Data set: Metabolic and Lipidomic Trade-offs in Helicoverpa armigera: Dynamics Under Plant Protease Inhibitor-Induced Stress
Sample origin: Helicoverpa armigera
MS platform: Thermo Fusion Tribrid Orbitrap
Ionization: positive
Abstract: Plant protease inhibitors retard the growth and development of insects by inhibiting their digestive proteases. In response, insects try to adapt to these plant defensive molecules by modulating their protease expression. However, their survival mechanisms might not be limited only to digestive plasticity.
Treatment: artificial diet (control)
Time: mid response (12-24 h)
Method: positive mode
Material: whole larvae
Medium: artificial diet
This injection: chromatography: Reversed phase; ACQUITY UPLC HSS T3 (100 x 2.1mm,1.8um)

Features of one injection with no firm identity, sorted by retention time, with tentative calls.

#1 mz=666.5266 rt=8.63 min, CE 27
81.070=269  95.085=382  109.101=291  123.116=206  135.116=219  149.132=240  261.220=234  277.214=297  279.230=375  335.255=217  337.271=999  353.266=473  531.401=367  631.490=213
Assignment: Best ion formula, uncertain: C39H72NO7+.
Peak assignments: 81.070 = C6H9+ | 95.085 = C7H11+ | 109.101 = C8H13+ | 123.116 = C9H15+ | 135.116 = C10H15+ | 149.132 = C11H17+ | 261.220 = C18H29O+ | 277.214 = C18H29O2+ | 279.230 = C18H31O2+ | 335.255 = C21H35O3+ | 337.271 = C21H37O3+ | 353.266 = C21H37O4+ | 631.490 = C39H67O6+

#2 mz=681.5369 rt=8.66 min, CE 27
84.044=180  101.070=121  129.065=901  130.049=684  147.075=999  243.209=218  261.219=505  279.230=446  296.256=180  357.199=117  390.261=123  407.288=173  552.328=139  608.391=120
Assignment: Best ion formula, uncertain: C39H73N2O7+. Estimated probability 0.65.
Peak assignments: 84.044 = C4H6NO+ | 101.070 = C4H9N2O+ | 129.065 = C5H9N2O2+ | 130.049 = C5H8NO3+ | 147.075 = C5H11N2O3+ | 243.209 = C18H27+ | 261.219 = C18H29O+ | 279.230 = C18H31O2+ | 296.256 = C18H34NO2+ | 357.199 = C17H29N2O6+ | 407.288 = C23H39N2O4+

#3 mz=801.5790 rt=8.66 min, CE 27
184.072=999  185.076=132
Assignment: Likely the lipid PC 36:3;O (C44H82NO9P, [M+H]+). The selected precursor is its M+1 isotope peak. Estimated probability 0.81.

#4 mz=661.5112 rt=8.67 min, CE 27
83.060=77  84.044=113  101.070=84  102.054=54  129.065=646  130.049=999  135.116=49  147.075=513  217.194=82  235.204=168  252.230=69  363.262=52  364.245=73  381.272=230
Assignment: Ion C39H69N2O6+, likely [M+H]+ of C39H68N2O6; structure open. Estimated probability 0.90.
Peak assignments: 83.060 = C4H7N2+ | 84.044 = C4H6NO+ | 101.070 = C4H9N2O+ | 102.054 = C4H8NO2+ | 129.065 = C5H9N2O2+ | 130.049 = C5H8NO3+ | 135.116 = C10H15+ | 147.075 = C5H11N2O3+ | 217.194 = C16H25+ | 235.204 = C16H27O+ | 252.230 = C16H30NO+ | 363.262 = C21H35N2O3+ | 364.245 = C21H34NO4+ | 381.272 = C21H37N2O4+
Chance of each structure for C39H68N2O6 [M+H]+: CCCCCC=CCC=CCCCCCCCC(=O)OC(C=CCCCCCC)CCCCCCC(=O)NC(CCC(N)=O)C(=O)O (in silico): 9% | CCCCCC=CCC=CC(CCCCCCC(=O)NC(CCC(N)=O)C(=O)O)OC(=O)CCCCCCCC=CCCCCCC (in silico): 6% | something else: 85%

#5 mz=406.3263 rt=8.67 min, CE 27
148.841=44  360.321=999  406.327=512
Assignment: Best ion formula, uncertain: C23H45NNaO3+. A better scan would help confirm this. Estimated probability 0.71.
Peak assignments: 360.321 = C22H43NNaO+ | 406.327 = precursor
Chance of each structure for C23H45NO3 [M+Na]+: Serinolamide A, CCCCCCCCCCCCCC=CCCC(=O)N(C)C(CO)COC: 17% | something else: 83%

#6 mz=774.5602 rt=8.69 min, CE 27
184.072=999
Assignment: Ion C42H81NO9P+, likely [M+H]+ of C42H80NO9P; structure open. Estimated probability 0.85.
Peak assignments: 184.072 = C5H15NO4P+

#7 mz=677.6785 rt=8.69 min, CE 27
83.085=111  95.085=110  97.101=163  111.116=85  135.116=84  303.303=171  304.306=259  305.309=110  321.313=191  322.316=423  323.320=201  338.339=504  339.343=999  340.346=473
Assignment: Best ion formula, uncertain: C44H87N2O2+. The selected precursor is its M+2 isotope peak.

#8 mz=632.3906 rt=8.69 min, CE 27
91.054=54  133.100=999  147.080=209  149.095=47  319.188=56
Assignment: By mass alone: 133.100 C10H13+, 91.054 C7H7+. Candidate ion formulas, none certain: C34H54N3O8+ 0.34; C32H59NO9P+ 0.27. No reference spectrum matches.
